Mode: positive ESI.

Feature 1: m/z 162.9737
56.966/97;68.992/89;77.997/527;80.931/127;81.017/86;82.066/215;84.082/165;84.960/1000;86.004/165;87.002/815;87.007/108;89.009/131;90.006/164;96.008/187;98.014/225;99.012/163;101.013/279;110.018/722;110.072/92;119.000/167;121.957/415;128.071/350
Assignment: No confident match or formula. It comes off at 848 s.

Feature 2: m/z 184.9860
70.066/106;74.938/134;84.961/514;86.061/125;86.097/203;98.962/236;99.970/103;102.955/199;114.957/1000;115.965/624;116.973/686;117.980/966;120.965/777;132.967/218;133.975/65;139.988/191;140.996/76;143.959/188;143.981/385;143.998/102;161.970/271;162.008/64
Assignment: Reads as inorganic or metal-containing ion. It comes off at 848 s.

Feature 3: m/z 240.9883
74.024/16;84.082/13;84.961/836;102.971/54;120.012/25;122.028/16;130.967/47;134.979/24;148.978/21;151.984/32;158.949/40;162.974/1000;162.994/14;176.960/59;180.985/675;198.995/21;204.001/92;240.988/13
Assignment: Reads as inorganic or metal-containing ion. It comes off at 852 s.

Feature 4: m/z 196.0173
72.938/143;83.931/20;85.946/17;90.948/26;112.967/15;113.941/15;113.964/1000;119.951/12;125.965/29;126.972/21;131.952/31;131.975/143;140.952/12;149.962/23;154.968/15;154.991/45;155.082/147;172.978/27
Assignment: Reads as inorganic or metal-containing ion. It comes off at 847 s.

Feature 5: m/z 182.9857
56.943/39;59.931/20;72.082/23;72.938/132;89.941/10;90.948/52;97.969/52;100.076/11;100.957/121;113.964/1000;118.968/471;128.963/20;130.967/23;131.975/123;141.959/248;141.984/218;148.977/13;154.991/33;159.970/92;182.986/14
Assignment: Likely iron adduct ion: FeC5H7N2O2+. It comes off at 852 s.

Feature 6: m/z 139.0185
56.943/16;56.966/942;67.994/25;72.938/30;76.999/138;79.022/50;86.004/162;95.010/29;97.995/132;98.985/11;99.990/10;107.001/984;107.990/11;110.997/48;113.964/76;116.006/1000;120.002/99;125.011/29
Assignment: Likely calcium adduct ion: CaC4H7N2O+. A better scan would help confirm this. It comes off at 851 s.

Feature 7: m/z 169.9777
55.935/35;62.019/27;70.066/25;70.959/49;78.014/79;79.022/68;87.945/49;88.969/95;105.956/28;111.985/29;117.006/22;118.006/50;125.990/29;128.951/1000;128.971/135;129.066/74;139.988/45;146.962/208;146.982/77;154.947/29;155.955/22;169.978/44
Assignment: Reads as inorganic or metal-containing ion. It comes off at 849 s.

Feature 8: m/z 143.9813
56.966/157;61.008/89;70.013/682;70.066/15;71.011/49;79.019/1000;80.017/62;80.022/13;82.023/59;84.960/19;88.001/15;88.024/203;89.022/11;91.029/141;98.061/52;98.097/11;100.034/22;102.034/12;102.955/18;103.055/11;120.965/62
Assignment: Not annotated. It comes off at 848 s.

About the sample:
Species: Akkermansia muciniphila
MS platform: Q Exactive
Sample: treatment: chemical mixture added; method: C18 reverse phase, positive ESI, Q Exactive; time: 18 h; strain: ATCC BAA-835; extract: methanol-water 4:1
Title: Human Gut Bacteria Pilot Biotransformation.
Tags: biotransformation, hamburger
